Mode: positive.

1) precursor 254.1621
254.1616 = 100 precursor
237.1570 = 1
237.1346 = 6 C11H17N4O2+ loss of NH3
226.1546 = 3
212.1394 = 2
209.1283 = 6
195.1129 = 94 C10H15N2O2+ loss of CH5N3
194.1289 = 17 C10H16N3O+ loss of CH4N2O
167.1180 = 7 C9H15N2O+ loss of C2H5N3O
166.1342 = 1
125.0710 = 5 C6H9N2O+
98.0601 = 3
88.0755 = 1
84.0807 = 2
Tentatively Verpacamide A, NC(N)=NCCCC1NC(=O)C2CCCN2C1=O or a related isomer (C11H19N5O2, [M+H]+). RT 48 s.
Chance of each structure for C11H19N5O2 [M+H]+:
  Verpacamide A, NC(N)=NCCCC1NC(=O)C2CCCN2C1=O, p=0.60
  not listed, p=0.40

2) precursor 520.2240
373.1687 = 10
292.1147 = 20 C10H18N3O7+
286.1398 = 16 C12H20N3O5+
276.1711 = 13 C15H22N3O2+
274.1040 = 23 C10H16N3O6+
235.0932 = 24 C8H15N2O6+
229.1190 = 29 C10H17N2O4+
201.1235 = 100 C9H17N2O3+
148.0603 = 67 C5H10NO4+
145.0607 = 17 C5H9N2O3+
130.0497 = 13 C5H8NO3+
102.0551 = 9 C4H8NO2+
86.0966 = 41 C5H12N+
84.0446 = 10 C4H6NO+
C20H34N5O11+; most likely C20H33N5O11 as [M+H]+. No structure assigned. This scan alone may not settle the call. RT 49 s.
Chance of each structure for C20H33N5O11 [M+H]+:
  CC(C)CC(NC(=O)C(N)CC(=O)O)C(=O)NCC(=O)NC(CO)C(=O)NC(CCC(=O)O)C(=O)O (in silico), p=0.12
  not listed, p=0.88

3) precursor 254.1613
254.1614 = 100 precursor
237.1351 = 6 C11H17N4O2+ loss of NH3
220.1081 = 1
212.1393 = 1
195.1130 = 100 C10H15N2O2+ loss of CH5N3
194.1290 = 18 C10H16N3O+ loss of CH4N2O
167.1181 = 8 C9H15N2O+ loss of C2H5N3O
166.1340 = 2
125.0710 = 4
98.0602 = 2
Tentatively Verpacamide A, NC(N)=NCCCC1NC(=O)C2CCCN2C1=O or a related isomer (C11H19N5O2, [M+H]+). Likely class: Carboxylic acids and derivatives. RT 37 s.
Chance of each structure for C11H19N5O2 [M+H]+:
  Verpacamide A, NC(N)=NCCCC1NC(=O)C2CCCN2C1=O, p=0.60
  not listed, p=0.40

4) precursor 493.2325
328.1508 = 11 C14H22N3O6+
310.1400 = 17 C14H20N3O5+
267.0772 = 14 C15H11N2O3+
217.1188 = 2
209.0923 = 43 C10H13N2O3+
203.0790 = 4
181.0973 = 41 C9H13N2O2+
166.0864 = 10 C9H12NO2+
120.0795 = 14
120.0657 = 100 C4H10NO3+
116.0707 = 1
102.0551 = 28 C4H8NO2+
84.0445 = 6 C4H6NO+
C23H33N4O8+; most likely C23H32N4O8 as [M+H]+. No structure assigned. RT 35 s.

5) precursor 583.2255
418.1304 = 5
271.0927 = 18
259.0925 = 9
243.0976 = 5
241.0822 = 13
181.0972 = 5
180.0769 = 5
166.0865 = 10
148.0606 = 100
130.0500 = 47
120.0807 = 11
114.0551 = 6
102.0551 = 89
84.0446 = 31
By mass alone: 130.0500 C5H8NO3+, 120.0807 C8H10N+, 114.0551 C5H8NO2+, 102.0551 C4H8NO2+, 84.0446 C4H6NO+. Commonly read as 84.0446 (glutamate or glutamine fragment), though other structures fit. RT 38 s.

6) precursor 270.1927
270.1927 = 100 precursor
253.1661 = 15 C12H21N4O2+ loss of NH3
228.1711 = 1
225.1712 = 1
211.1443 = 82 C11H19N2O2+ loss of CH5N3
210.1601 = 3 C11H20N3O+ loss of CH4N2O
183.1493 = 23 C10H19N2O+ loss of C2H5N3O
182.1651 = 3
166.1227 = 2
141.1021 = 2
138.1279 = 1
98.0601 = 5 C5H8NO+
86.0965 = 2
Tentatively cyclo(L-Leu-Arg), CC(C)CC1NC(=O)C(CCCNC(=N)N)NC1=O or a related isomer (C12H23N5O2, [M+H]+). RT 50 s.
Chance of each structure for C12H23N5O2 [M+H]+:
  cyclo(L-Leu-Arg), CC(C)CC1NC(=O)C(CCCNC(=N)N)NC1=O, p=0.36
  CCC(C)C1NC(=O)C(CCCNC(=N)N)NC1=O (in silico), p=0.08
  not listed, p=0.56

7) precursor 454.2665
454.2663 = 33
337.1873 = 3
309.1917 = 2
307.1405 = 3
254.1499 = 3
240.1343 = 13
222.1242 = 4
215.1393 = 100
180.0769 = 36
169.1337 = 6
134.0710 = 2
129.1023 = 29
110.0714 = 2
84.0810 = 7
Ranked ion formulas (unconfirmed): C21H36N5O6+ (98% of fragment height). If right, neutral C21H35N5O6, [M+H]+. Assuming C21H36N5O6+: main product ions: 240.1343 C11H18N3O3+, 215.1393 C10H19N2O3+, 180.0769 C8H10N3O2+, 169.1337 C9H17N2O+, 129.1023 C6H13N2O+, 84.0810 C5H10N+. RT 48 s.

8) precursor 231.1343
231.1346 = 4 precursor
213.1236 = 4 C10H17N2O3+ loss of H2O
189.1235 = 9 C8H17N2O3+ loss of C2H2O
175.1076 = 5 C7H15N2O3+ loss of C3H4O
171.1127 = 3
168.1385 = 16
147.1129 = 13 C6H15N2O2+ loss of C4H4O2
130.0863 = 18 C6H12NO2+
129.1023 = 25 C6H13N2O+
126.0914 = 100 C7H12NO+
112.0758 = 19 C6H10NO+
86.0965 = 3
85.0649 = 3
84.0810 = 76 C5H10N+
[M+H]+ of C10H18N2O4, probably N,N'-Diacetyl-lysine, CC(=O)NCCCCC(NC(C)=O)C(=O)O. RT 39 s.
Chance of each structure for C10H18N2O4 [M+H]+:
  N,N'-Diacetyl-lysine, CC(=O)NCCCCC(NC(C)=O)C(=O)O, p=0.75
  not listed, p=0.25

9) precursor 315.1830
315.1819 = 100 precursor
298.1552 = 64 C17H20N3O2+ loss of NH3
297.1451 = 16
251.1395 = 10
186.1242 = 9 C8H16N3O2+
185.1652 = 24
170.0602 = 8 C11H8NO+
169.0973 = 28 C8H13N2O2+
167.0818 = 18 C8H11N2O2+
149.0600 = 32 C9H9O2+
130.0652 = 77 C9H8N+
129.1023 = 9 C6H13N2O+
114.0915 = 23 C6H12NO+
105.0335 = 7 C7H5O+
C17H23N4O2+; most likely C17H22N4O2 as [M+H]+. No structure assigned. RT 54 s.

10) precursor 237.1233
237.1233 = 100 precursor
223.0026 = 5
219.1132 = 4 C12H15N2O2+ loss of H2O
211.1081 = 8 C10H15N2O3+ loss of C2H2
176.1071 = 5 C11H14NO+ loss of CH3NO2
175.1231 = 69 C11H15N2+ loss of CH2O3
172.9529 = 4
163.1229 = 6 C10H15N2+ loss of C2H2O3
158.0966 = 13 C11H12N+ loss of CH5NO3
148.1121 = 65 C10H14N+ loss of C2H3NO3
123.0554 = 39 C6H7N2O+
120.0810 = 6 C8H10N+
94.0652 = 6 C6H8N+
84.0809 = 10 C5H10N+
Ion formula C12H17N2O3+; adduct and structure open. This scan alone may not settle the call. RT 50 s.
Chance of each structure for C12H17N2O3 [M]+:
  NC(=O)c1ccc[n+](CCCCCC(=O)O)c1 (in silico), p=0.11
  not listed, p=0.89

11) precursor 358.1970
358.1950 = 14 precursor
315.2765 = 3
245.1133 = 100 C10H17N2O5+
226.1189 = 2
211.1445 = 9 C11H19N2O2+
210.0955 = 2
185.1654 = 5 C10H21N2O+
183.1492 = 8 C10H19N2O+
148.0604 = 4
116.0713 = 2
114.0912 = 5 C6H12NO+
98.0601 = 2
86.0966 = 13 C5H12N+
84.0808 = 2
Tentatively Ile-Pro-Glu, CCC(C)C(N)C(=O)N1CCCC1C(=O)NC(CCC(=O)O)C(=O)O or a related isomer (C16H27N3O6, [M+H]+). RT 51 s.
Chance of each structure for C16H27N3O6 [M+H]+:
  Ile-Pro-Glu, CCC(C)C(N)C(=O)N1CCCC1C(=O)NC(CCC(=O)O)C(=O)O, p=0.23
  Leu-Pro-Glu, CC(C)CC(N)C(=O)N1CCCC1C(=O)NC(CCC(=O)O)C(=O)O, p=0.17
  not listed, p=0.60

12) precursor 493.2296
328.1505 = 11 C14H22N3O6+
310.1403 = 18 C14H20N3O5+
267.1022 = 1
267.0771 = 17 C15H11N2O3+
217.1183 = 3
209.0923 = 47 C10H13N2O3+
203.0797 = 4
181.0972 = 47 C9H13N2O2+
166.0866 = 9 C9H12NO2+
120.0796 = 15
120.0657 = 100 C4H10NO3+
116.0704 = 2
102.0551 = 29 C4H8NO2+
84.0446 = 5 C4H6NO+
C23H33N4O8+; most likely C23H32N4O8 as [M+H]+. No structure assigned. RT 35 s.

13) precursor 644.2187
528.2302 = 18
411.1519 = 51
393.1407 = 59
367.1258 = 22
282.1094 = 35
264.0983 = 100 C12H14N3O4+
254.1137 = 77 C11H16N3O4+
229.1192 = 36
183.1126 = 18 C9H15N2O2+
181.0609 = 39 C8H9N2O3+
171.0767 = 19 C7H11N2O3+
143.0815 = 18 C6H11N2O2+
102.0551 = 66 C4H8NO2+
84.0445 = 24 C4H6NO+
C22H39N5O15P+; most likely C22H38N5O15P as [M+H]+. No structure assigned. RT 42 s.

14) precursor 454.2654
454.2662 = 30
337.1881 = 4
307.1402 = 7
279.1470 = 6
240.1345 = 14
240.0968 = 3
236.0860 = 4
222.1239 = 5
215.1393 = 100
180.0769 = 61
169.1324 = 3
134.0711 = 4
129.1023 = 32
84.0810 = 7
By mass alone: 129.1023 C6H13N2O+, 84.0810 C5H10N+. RT 53 s.

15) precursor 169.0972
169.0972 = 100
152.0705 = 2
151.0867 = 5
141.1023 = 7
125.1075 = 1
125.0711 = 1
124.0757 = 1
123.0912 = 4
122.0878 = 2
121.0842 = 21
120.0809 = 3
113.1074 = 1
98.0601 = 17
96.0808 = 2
Ion formula C8H13N2O2+; adduct and structure open. RT 34 s.

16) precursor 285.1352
285.1348 = 100 precursor
268.1085 = 9 C15H14N3O2+ loss of NH3
257.1401 = 14 C14H17N4O+ loss of CO
240.1130 = 2
212.1185 = 25 C13H14N3+ loss of C2H3NO2
166.0613 = 13 C7H8N3O2+
156.0776 = 2 C6H10N3O2+
138.0660 = 2
120.0809 = 12 C8H10N+
110.0714 = 51 C5H8N3+
86.0965 = 2
84.0809 = 3 C5H10N+
83.0606 = 4 C4H7N2+
82.0527 = 4
Likely CYCLO(-HIS-PHE), O=C1NC(Cc2cnc[nH]2)C(=O)NC1Cc1ccccc1 or a close isomer (C15H16N4O2, [M+H]+). RT 55 s.
Chance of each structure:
  CYCLO(-HIS-PHE), O=C1NC(Cc2cnc[nH]2)C(=O)NC1Cc1ccccc1 as [M+H]+, p=0.71
  Phe-his, NC(Cc1ccccc1)C(=O)NC(Cc1cnc[nH]1)C(=O)O as [M+H-H2O]+, p=0.09
  not listed, p=0.20

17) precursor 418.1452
271.0935 = 6 C11H15N2O6+
259.0922 = 8 C10H15N2O6+
243.0982 = 4
241.0815 = 10 C10H13N2O5+
195.0765 = 2
189.0272 = 3
148.0605 = 51 C5H10NO4+
130.0499 = 41 C5H8NO3+
129.1024 = 3
114.0550 = 8 C5H8NO2+
110.0713 = 2
102.0550 = 100 C4H8NO2+
86.0966 = 3
84.0446 = 48 C4H6NO+
C16H24N3O10+; most likely C16H23N3O10 as [M+H]+. No structure assigned. RT 51 s.

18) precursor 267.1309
267.1319 = 100 precursor
238.9750 = 3
211.1051 = 3 C8H16N2NaO3+ loss of C3H4O
197.0898 = 3 C7H14N2NaO3+ loss of C4H6O
179.1156 = 9 C8H16N2NaO+ loss of C3H4O3
166.0841 = 6 C7H13NNaO2+
165.1000 = 11 C7H14N2NaO+
159.1134 = 5 C7H15N2O2+
152.0679 = 3 C6H11NNaO2+
151.0846 = 2 C6H12N2NaO+
136.0757 = 3 C8H10NO+
129.1023 = 10 C6H13N2O+
86.0967 = 4 C5H12N+
84.0810 = 5 C5H10N+
C11H20N2NaO4+; most likely C11H20N2O4 as [M+Na]+. No structure assigned. RT 53 s.

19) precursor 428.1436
330.1667 = 7 C14H24N3O6+ loss of H3PO4
312.1557 = 100
266.1500 = 72 C13H20N3O3+
229.1183 = 9 C10H17N2O4+
201.1238 = 16 C9H17N2O3+
198.0875 = 8 C8H12N3O3+
183.1130 = 21 C9H15N2O2+
181.0612 = 9 C8H9N2O3+
155.1180 = 24 C8H15N2O+
138.0914 = 33 C8H12NO+
115.0503 = 10 C4H7N2O2+
102.0551 = 20 C4H8NO2+
86.0966 = 26 C5H12N+
84.0446 = 21 C4H6NO+
C14H27N3O10P+; most likely C14H26N3O10P as [M+H]+. No structure assigned. RT 57 s.
Chance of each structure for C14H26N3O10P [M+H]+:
  CCC(C)C(NC(=O)C(COP(=O)(O)O)NC(=O)C(N)CCC(=O)O)C(=O)O (in silico), p=0.10
  CC(C)CC(NC(=O)C(COP(=O)(O)O)NC(=O)C(N)CCC(=O)O)C(=O)O (in silico), p=0.06
  not listed, p=0.84

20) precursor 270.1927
270.1926 = 100 precursor
253.1662 = 13 C12H21N4O2+ loss of NH3
246.9837 = 3
225.1716 = 1
211.1442 = 80 C11H19N2O2+ loss of CH5N3
210.1606 = 2
183.1493 = 21 C10H19N2O+ loss of C2H5N3O
182.1656 = 2
166.1229 = 2
141.1023 = 1
138.1279 = 1
110.0710 = 1
98.0601 = 4 C5H8NO+
86.0966 = 3
Tentatively cyclo(L-Leu-Arg), CC(C)CC1NC(=O)C(CCCNC(=N)N)NC1=O or a related isomer (C12H23N5O2, [M+H]+). Likely class: Carboxylic acids and derivatives. RT 44 s.
Chance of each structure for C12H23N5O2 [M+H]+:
  cyclo(L-Leu-Arg), CC(C)CC1NC(=O)C(CCCNC(=N)N)NC1=O, p=0.36
  CCC(C)C1NC(=O)C(CCCNC(=N)N)NC1=O (in silico), p=0.08
  not listed, p=0.56

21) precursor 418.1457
289.0715 = 2
288.0826 = 2
271.0926 = 6 C11H15N2O6+
259.0923 = 7 C10H15N2O6+
243.0983 = 3
241.0823 = 12 C10H13N2O5+
195.0771 = 2
148.0605 = 54 C5H10NO4+
130.0500 = 46 C5H8NO3+
129.1024 = 3
114.0551 = 7 C5H8NO2+
102.0551 = 100 C4H8NO2+
86.0967 = 2
84.0446 = 54 C4H6NO+
C16H24N3O10+; most likely C16H23N3O10 as [M+H]+. No structure assigned. RT 40 s.

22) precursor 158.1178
158.1176 = 7 precursor
140.1070 = 2
125.0025 = 4
112.0757 = 1
106.9920 = 2
102.0914 = 25 C5H12NO+ loss of C3H4O
97.0076 = 2
89.1073 = 1
85.0649 = 100 C5H9O+ loss of C3H7NO
84.0809 = 78 C5H10N+ loss of C3H6O2
[M+H]+ of C8H15NO2; best candidate, uncertain: N-(4-oxopentyl)propanamide, CCC(=O)NCCCC(C)=O. RT 50 s.
Chance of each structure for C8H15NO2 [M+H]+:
  N-(4-oxopentyl)propanamide, CCC(=O)NCCCC(C)=O, p=0.70
  not listed, p=0.30

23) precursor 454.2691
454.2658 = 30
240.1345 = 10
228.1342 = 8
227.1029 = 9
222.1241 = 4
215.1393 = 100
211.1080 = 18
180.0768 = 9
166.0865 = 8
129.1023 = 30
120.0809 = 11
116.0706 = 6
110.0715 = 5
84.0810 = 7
By mass alone: 129.1023 C6H13N2O+, 120.0809 C8H10N+, 116.0706 C5H10NO2+, 84.0810 C5H10N+. RT 39 s.

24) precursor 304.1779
304.1772 = 100 precursor
287.1505 = 15 C15H19N4O2+ loss of NH3
245.1288 = 96 C14H17N2O2+ loss of CH5N3
244.1445 = 5 C14H18N3O+ loss of CH4N2O
240.1345 = 18
217.1339 = 29 C13H17N2O+ loss of C2H5N3O
189.1235 = 8
173.0558 = 16
145.0609 = 17
143.1179 = 12 C7H15N2O+
132.1020 = 30 C6H14NO2+
127.0503 = 14 C5H7N2O2+
98.0602 = 8 C5H8NO+
86.0966 = 46 C5H12N+
Likely N=C(N)NCCCC1NC(=O)C(Cc2ccccc2)NC1=O or a close isomer (C15H21N5O2, [M+H]+). Likely class: Carboxylic acids and derivatives. RT 56 s.
Chance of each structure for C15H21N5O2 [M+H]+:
  N=C(N)NCCCC1NC(=O)C(Cc2ccccc2)NC1=O, p=0.72
  not listed, p=0.28

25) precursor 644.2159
411.1516 = 48
393.1400 = 46
367.1249 = 20
282.1091 = 33
264.0981 = 100 C12H14N3O4+
254.1136 = 67 C11H16N3O4+
229.1182 = 23 C10H17N2O4+
183.1134 = 15 C9H15N2O2+
181.0608 = 43 C8H9N2O3+
171.0771 = 20 C7H11N2O3+
153.0658 = 25 C7H9N2O2+
143.0820 = 15 C6H11N2O2+
102.0550 = 57 C4H8NO2+
84.0446 = 28 C4H6NO+
C22H39N5O15P+; most likely C22H38N5O15P as [M+H]+. No structure assigned. RT 43 s.

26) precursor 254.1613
254.1613 = 97 precursor
237.1348 = 6 C11H17N4O2+ loss of NH3
220.1080 = 1
212.1393 = 1
195.1129 = 100 C10H15N2O2+ loss of CH5N3
194.1290 = 17 C10H16N3O+ loss of CH4N2O
167.1180 = 9 C9H15N2O+ loss of C2H5N3O
166.1340 = 1
125.0710 = 3
98.0601 = 2
Tentatively Verpacamide A, NC(N)=NCCCC1NC(=O)C2CCCN2C1=O or a related isomer (C11H19N5O2, [M+H]+). RT 31 s.
Chance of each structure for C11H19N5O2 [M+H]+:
  Verpacamide A, NC(N)=NCCCC1NC(=O)C2CCCN2C1=O, p=0.60
  not listed, p=0.40

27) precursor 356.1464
356.1426 = 3 precursor
338.1363 = 5 C15H20N3O6+ loss of H2O
259.1284 = 6 C11H19N2O5+ loss of C4H3NO2
258.1446 = 4 C11H20N3O4+ loss of C4H2O3
245.1136 = 6 C10H17N2O5+
224.0783 = 7
209.0923 = 67 C10H13N2O3+
181.0973 = 100 C9H13N2O2+
178.0724 = 5
148.0605 = 63 C5H10NO4+
130.0499 = 22 C5H8NO3+
116.0708 = 11 C5H10NO2+
102.0551 = 40 C4H8NO2+
84.0446 = 43 C4H6NO+
C15H22N3O7+; most likely C15H21N3O7 as [M+H]+. No structure assigned. RT 39 s.

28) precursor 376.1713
358.1610 = 10 C15H24N3O7+ loss of H2O
312.1553 = 41 C14H22N3O5+ loss of CH2O2 + H2O
294.1451 = 30 C14H20N3O4+ loss of CH6O4
247.1291 = 18 C10H19N2O5+
227.0666 = 20 C9H11N2O5+
217.0821 = 12 C8H13N2O5+
209.0557 = 22
201.1235 = 28 C9H17N2O3+
181.0611 = 22 C8H9N2O3+
150.0587 = 12
132.1020 = 38 C6H14NO2+
102.0552 = 12 C4H8NO2+
86.0966 = 100 C5H12N+
84.0446 = 33 C4H6NO+
Tentatively Glu-Asp-Ile, CCC(C)C(NC(=O)C(CC(=O)O)NC(=O)C(N)CCC(=O)O)C(=O)O or a related isomer (C15H25N3O8, [M+H]+). RT 51 s.
Chance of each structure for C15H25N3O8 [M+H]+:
  Glu-Asp-Ile, CCC(C)C(NC(=O)C(CC(=O)O)NC(=O)C(N)CCC(=O)O)C(=O)O, p=0.28
  Glu-Asp-Leu, CC(C)CC(NC(=O)C(CC(=O)O)NC(=O)C(N)CCC(=O)O)C(=O)O, p=0.05
  not listed, p=0.67

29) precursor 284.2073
275.2802 = 4
249.0869 = 16
239.1490 = 100 C10H23O6+ loss of C2H7N
211.1445 = 4
203.0806 = 4
183.1492 = 9
181.1341 = 6
177.1128 = 8
151.0966 = 6 C6H15O4+
136.0760 = 4
133.0860 = 52 C6H13O3+
89.0598 = 59 C4H9O2+
86.0964 = 7
84.0807 = 7
[M+NH4]+ of C12H26O6; best candidate, uncertain: 3,6,9,12,15-Pentaoxaheptadecan-1-ol, CCOCCOCCOCCOCCOCCO. Likely class: Organooxygen compounds. RT 53 s.
Chance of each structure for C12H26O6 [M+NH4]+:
  3,6,9,12,15-Pentaoxaheptadecan-1-ol, CCOCCOCCOCCOCCOCCO, p=0.52
  not listed, p=0.48

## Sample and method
Source: Bacillus subtilis
Acquired on: Q Exactive
Study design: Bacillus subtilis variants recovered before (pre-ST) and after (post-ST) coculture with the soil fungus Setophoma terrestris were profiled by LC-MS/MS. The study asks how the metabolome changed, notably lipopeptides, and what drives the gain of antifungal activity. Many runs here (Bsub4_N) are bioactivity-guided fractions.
Study: Bacillus-Fungus interaction IV
Tags: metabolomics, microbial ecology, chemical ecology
